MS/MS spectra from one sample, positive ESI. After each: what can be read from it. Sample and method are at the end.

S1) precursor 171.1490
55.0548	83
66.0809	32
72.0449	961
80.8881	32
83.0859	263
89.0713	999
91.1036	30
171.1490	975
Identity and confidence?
C9H19N2O+; most likely C9H18N2O as [M+H]+. No structure assigned. Retention time: 7.9 min.
Fragment ions: m/z 55.0548 C4H7+; m/z 72.0449 C3H6NO+ loss of C6H13N; m/z 83.0859 C6H11+ loss of C3H8N2O; m/z 89.0713 C3H9N2O+ loss of C6H10; m/z 171.1490 precursor
Chance of each structure for C9H18N2O [M+H]+: 3-Cyclohexyl-1,1-dimethylurea, CN(C)C(=O)NC1CCCCC1 (28%); something else (72%)

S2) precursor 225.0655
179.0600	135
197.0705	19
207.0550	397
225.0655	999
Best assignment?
[M+H]+ of C13H8N2O2, probably phenazine-1-carboxylic acid, O=C(O)c1cccc2nc3ccccc3nc12. Retention time: 7.3 min.
Fragment ions: m/z 179.0600 C12H7N2+ loss of CH2O2; m/z 197.0705 C12H9N2O+ loss of CO; m/z 207.0550 C13H7N2O+ loss of H2O; m/z 225.0655 precursor
Chance of each structure for C13H8N2O2 [M+H]+: phenazine-1-carboxylic acid, O=C(O)c1cccc2nc3ccccc3nc12 (90%); something else (10%)

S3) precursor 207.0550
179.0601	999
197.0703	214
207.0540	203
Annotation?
The ion is C13H7N2O+. Retention time: 9.9 min.
Fragment ions: m/z 179.0601 C12H7N2+ loss of CO; m/z 207.0540 precursor
Chance of each structure for C13H8N2O2 [M+H-H2O]+: phenazine-1-carboxylic acid, O=C(O)c1cccc2nc3ccccc3nc12 (30%); something else (70%)

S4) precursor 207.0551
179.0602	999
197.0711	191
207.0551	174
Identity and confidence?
[M+H-H2O]+ of C13H8N2O2, probably phenazine-1-carboxylic acid, O=C(O)c1cccc2nc3ccccc3nc12. Retention time: 8.8 min.
Fragment ions: m/z 179.0602 C12H7N2+ loss of CO; m/z 207.0551 precursor
Chance of each structure for C13H8N2O2 [M+H-H2O]+: phenazine-1-carboxylic acid, O=C(O)c1cccc2nc3ccccc3nc12 (80%); phenazin-1-yl formate, O=COc1cccc2nc3ccccc3nc12 (4%); something else (16%)

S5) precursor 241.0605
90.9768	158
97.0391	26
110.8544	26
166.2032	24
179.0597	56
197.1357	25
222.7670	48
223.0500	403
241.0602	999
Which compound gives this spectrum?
C13H9N2O3+; most likely C13H8N2O3 as [M+H]+. No structure assigned. Retention time: 8.1 min.
Fragment ions: m/z 179.0597 C12H7N2+ loss of CH2O3; m/z 223.0500 C13H7N2O2+ loss of H2O; m/z 241.0602 precursor
Chance of each structure for C13H8N2O3 [M+H]+: 11-oxopyrrolo[2,1-c][1,4]benzodiazepine-7-carboxylic acid, O=C(O)c1ccn2c(=O)c3ccccc3ncc12 (13%); 6-hydroxyphenazine-1-carboxylic acid, O=C(O)c1cccc2nc3c(O)cccc3nc12 (8%); 9-hydroxyphenazine-1-carboxylic acid, O=C(O)c1cccc2nc3cccc(O)c3nc12 (3%); something else (76%)

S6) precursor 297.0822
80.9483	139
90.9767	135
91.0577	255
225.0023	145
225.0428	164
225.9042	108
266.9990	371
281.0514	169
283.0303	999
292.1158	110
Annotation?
Likely iron adduct ion: FeC10H25O4S+. Retention time: 8.2 min.

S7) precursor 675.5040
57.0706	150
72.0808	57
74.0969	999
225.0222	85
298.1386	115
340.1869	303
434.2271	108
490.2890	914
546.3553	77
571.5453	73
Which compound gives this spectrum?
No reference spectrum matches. No formula scored well. By mass alone: 74.0969 C4H12N+, 72.0808 C4H10N+. Retention time: 7.9 min.

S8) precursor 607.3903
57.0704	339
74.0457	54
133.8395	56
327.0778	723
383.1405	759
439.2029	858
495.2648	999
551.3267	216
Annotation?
C38H56O4P+; most likely C38H55O4P as [M+H]+. No structure assigned. Likely class: Organic phosphoric acids and derivatives. Retention time: 7.2 min.
Fragment ions: m/z 57.0704 C4H9+; m/z 327.0778 C18H16O4P+; m/z 383.1405 C22H24O4P+; m/z 439.2029 C26H32O4P+
Chance of each structure for C38H55O4P [M+H]+: CC(C)(C)c1ccc(OP(=O)(Oc2ccc(C(C)(C)C)cc2C(C)(C)C)Oc2ccc(C(C)(C)C)cc2C(C)(C)C)cc1 (in silico) (15%); (2-tert-butylphenyl) bis(2,4-ditert-butylphenyl) phosphate, CC(C)(C)c1ccc(OP(=O)(Oc2ccccc2C(C)(C)C)Oc2ccc(C(C)(C)C)cc2C(C)(C)C)c(C(C)(C)C)c1 (14%); something else (71%)

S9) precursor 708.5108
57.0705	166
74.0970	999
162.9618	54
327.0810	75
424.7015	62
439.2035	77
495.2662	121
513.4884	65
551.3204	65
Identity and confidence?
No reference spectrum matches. Formula candidates: C44H71NO4P+ 0.15. By mass alone: 74.0970 C4H12N+. Retention time: 7.7 min.

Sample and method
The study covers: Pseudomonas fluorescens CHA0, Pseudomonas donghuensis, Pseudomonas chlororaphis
Instrument: Q Exactive HF
Study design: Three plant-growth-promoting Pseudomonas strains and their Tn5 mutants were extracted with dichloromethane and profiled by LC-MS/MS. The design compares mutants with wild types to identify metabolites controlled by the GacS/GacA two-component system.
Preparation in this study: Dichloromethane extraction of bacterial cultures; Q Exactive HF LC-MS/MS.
Extract: dichloromethane
Data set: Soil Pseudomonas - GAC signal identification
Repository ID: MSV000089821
